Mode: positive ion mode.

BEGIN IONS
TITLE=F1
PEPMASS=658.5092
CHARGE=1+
57.070 16 C4H9+
63.889 3
71.086 9 C5H11+
73.047 3
75.093 3
87.044 7 C4H7O2+
89.060 100 C4H9O2+
117.091 6 C6H13O2+
133.086 43 C6H13O3+
177.112 8 C8H17O4+
223.926 4
265.134 4
313.214 9
556.727 5
559.488 5
END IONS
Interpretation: [M+NH4]+ of C33H68O11; a weak lead is C13-Alcohol-10-ethoxylate, CCCCCCCCCCCCCOCCOCCOCCOCCOCCOCCOCCOCCOCCOCCO or something close to it. Class: Organooxygen compounds. Retention time: 11.6 min.
Candidates for C33H68O11 [M+NH4]+, with the chance of each: C13-Alcohol-10-ethoxylate, CCCCCCCCCCCCCOCCOCCOCCOCCOCCOCCOCCOCCOCCOCCO: 38%; CC(C)CCCCCCCCCCOCCOCCOCCOCCOCCOCCOCCOCCOCCOCCO: 4%; something else: 58%

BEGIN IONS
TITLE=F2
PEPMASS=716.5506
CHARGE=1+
57.070 13 C4H9+
71.085 11 C5H11+
75.026 7
79.929 5
87.044 7 C4H7O2+
89.059 100 C4H9O2+
102.874 5
117.091 8 C6H13O2+
133.086 46 C6H13O3+
229.949 5
323.724 6
340.343 7
369.261 7
417.316 7
698.011 6
END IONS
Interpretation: [M+NH4]+ of C36H74O12; a weak lead is CCCCCCCCCCCCCCOCCOCCOCCOCCOCCOCCOCCOCCOCCOCCOCCO or something close to it. Class: Organooxygen compounds. Retention time: 11.8 min.
Candidates for C36H74O12 [M+NH4]+, with the chance of each: CCCCCCCCCCCCCCOCCOCCOCCOCCOCCOCCOCCOCCOCCOCCOCCO: 53%; something else: 47%

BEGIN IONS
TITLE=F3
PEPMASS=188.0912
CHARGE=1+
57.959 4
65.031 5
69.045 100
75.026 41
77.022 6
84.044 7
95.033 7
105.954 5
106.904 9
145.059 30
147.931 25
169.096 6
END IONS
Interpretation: Low-mass fragments fit 84.044 C4H6NO+, 69.045 C3H5N2+. No confident formula. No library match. Retention time: 11.8 min.

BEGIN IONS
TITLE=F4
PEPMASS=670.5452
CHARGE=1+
55.027 5
55.055 93 C4H7+
57.034 4 C3H5O+
59.049 100 C3H7O+
71.049 7 C4H7O+
73.065 75 C4H9O+
75.026 7
89.059 7
110.059 5
114.001 5
131.107 22 C7H15O2+
152.184 4
271.178 5
518.337 6
END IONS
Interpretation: C35H76NO10+; most likely C35H72O10 as [M+NH4]+. No structure assigned. Retention time: 11.8 min.
Candidates for C35H72O10 [M+NH4]+, with the chance of each: OCCCCOCCCCOCCCCOCCCCOCCCCOCCCCOCCCCOCCCCOCCCO (in silico): 18%; something else: 82%

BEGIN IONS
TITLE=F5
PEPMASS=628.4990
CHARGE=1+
57.070 10 C4H9+
69.070 5 C5H9+
71.086 8 C5H11+
87.044 6 C4H7O2+
89.060 100 C4H9O2+
133.086 31 C6H13O3+
159.108 6
225.130 7
284.772 7
354.357 6
471.017 8
END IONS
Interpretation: [M+NH4]+ of C32H66O10; a weak lead is CCCCCCCCCCCCCCOCCOCCOCCOCCOCCOCCOCCOCCOCCO or something close to it. Class: Organooxygen compounds. Retention time: 11.9 min.
Candidates for C32H66O10 [M+NH4]+, with the chance of each: CCCCCCCCCCCCCCOCCOCCOCCOCCOCCOCCOCCOCCOCCO: 52%; CCCCCCCCCCCCOCCCCOCCOCCOCCOCCOCCOCCOCCOCCO: 3%; something else: 45%

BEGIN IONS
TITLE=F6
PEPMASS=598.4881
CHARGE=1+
57.070 11 C4H9+
69.070 4 C5H9+
71.085 18 C5H11+
85.101 6 C6H13+
89.060 100
101.002 4
133.085 44
177.111 6
264.996 4
298.181 5
438.034 5
570.679 5
574.422 5
END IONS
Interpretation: [M+NH4]+ of C31H64O9; a weak lead is CCCCCCCCCCCCCCCOCCOCCOCCOCCOCCOCCOCCOCCO or something close to it. Class: Organooxygen compounds. Retention time: 12.2 min.
Candidates for C31H64O9 [M+NH4]+, with the chance of each: CCCCCCCCCCCCCCCOCCOCCOCCOCCOCCOCCOCCOCCO: 62%; something else: 38%

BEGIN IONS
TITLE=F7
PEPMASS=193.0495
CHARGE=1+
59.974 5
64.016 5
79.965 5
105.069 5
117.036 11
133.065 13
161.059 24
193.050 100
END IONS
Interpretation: Composition C10H9O4+; not identified further. Retention time: 12.4 min.

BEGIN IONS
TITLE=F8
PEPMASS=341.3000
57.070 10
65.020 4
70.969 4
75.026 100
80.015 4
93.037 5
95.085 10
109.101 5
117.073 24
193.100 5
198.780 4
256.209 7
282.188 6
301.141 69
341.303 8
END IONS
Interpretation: Low-mass fragments fit 109.101 C8H13+, 95.085 C7H11+, 57.070 C4H9+. No confident formula. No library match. Retention time: 12.6 min.

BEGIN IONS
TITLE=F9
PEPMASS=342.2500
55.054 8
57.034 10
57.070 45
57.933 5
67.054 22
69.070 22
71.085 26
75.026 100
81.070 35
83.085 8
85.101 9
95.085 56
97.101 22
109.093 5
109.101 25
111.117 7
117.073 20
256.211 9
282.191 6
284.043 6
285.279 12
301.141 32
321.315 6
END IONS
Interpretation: Low-mass fragments fit 111.117 C8H15+, 109.101 C8H13+, 97.101 C7H13+, 95.085 C7H11+, 85.101 C6H13+, 83.085 C6H11+, 81.070 C6H9+, 71.085 C5H11+, 69.070 C5H9+, 67.054 C5H7+, 57.070 C4H9+, 57.034 C3H5O+, 55.054 C4H7+. No confident formula. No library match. Retention time: 12.8 min.

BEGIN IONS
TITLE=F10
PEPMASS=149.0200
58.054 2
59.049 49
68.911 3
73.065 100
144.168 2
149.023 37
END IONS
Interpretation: No confident formula. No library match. Retention time: 13.7 min.

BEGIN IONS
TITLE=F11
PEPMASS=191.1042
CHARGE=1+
57.070 24 C4H9+ loss of C6H7NaO2
59.049 100 C3H7O+ loss of C7H9NaO
127.041 6
149.023 29
151.152 6
END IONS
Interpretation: Tentative composition C10H16NaO2+. Retention time: 13.9 min.
Candidates for C10H16O2 [M+Na]+, with the chance of each: methyl 4-methylbicyclo[2.2.1]heptane-2-carboxylate, COC(=O)C1CC2(C)CCC1C2: 15%; something else: 85%

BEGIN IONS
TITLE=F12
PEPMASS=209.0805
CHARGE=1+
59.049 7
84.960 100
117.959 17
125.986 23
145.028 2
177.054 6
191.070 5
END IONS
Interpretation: Tentative composition C11H13O4+. Some main peaks are unassigned, so the spectrum may be mixed. Retention time: 14.2 min.

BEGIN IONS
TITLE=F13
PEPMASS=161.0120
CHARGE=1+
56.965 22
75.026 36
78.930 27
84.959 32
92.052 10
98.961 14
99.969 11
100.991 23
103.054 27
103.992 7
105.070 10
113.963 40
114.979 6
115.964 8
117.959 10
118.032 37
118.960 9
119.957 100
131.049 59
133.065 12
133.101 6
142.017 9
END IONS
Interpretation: Neutral losses: C2H4O2 to 100.991. No confident formula. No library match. Retention time: 14.3 min.

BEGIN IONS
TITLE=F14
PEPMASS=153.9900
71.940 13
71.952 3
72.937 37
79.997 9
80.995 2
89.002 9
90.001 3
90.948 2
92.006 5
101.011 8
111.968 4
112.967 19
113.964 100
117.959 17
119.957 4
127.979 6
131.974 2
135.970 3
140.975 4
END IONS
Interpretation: Likely inorganic or metal-containing ion. Retention time: 14.4 min.

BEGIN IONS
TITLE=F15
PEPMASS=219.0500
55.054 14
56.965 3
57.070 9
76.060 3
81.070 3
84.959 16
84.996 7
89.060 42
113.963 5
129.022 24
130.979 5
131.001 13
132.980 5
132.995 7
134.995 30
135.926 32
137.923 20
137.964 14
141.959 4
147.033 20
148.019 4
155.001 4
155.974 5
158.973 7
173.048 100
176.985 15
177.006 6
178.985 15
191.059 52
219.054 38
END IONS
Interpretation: Low-mass fragments fit 89.060 C4H9O2+, 57.070 C4H9+, 55.054 C4H7+. Possible markers: 89.060 (polyethylene glycol unit). No confident formula. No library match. Retention time: 14.4 min.

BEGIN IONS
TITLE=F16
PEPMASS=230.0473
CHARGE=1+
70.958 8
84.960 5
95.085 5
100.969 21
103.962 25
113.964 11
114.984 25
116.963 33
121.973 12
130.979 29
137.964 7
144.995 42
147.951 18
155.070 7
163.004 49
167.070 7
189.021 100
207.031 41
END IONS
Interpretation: Likely metal adduct ion. Retention time: 14.5 min.

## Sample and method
The study covers: Bacteria, Fungi
Mass spectrometer: Q Exactive Plus
Preparation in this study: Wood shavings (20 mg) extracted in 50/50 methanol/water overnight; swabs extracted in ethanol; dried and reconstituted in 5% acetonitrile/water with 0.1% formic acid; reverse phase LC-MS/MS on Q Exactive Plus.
Sample metadata: material: wood shavings extract; extract: 50% methanol soak; method: reverse phase LC-MS/MS, Q Exactive Plus
Dataset: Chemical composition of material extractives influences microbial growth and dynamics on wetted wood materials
Tags: metabolomics, built environment, wood
Accession: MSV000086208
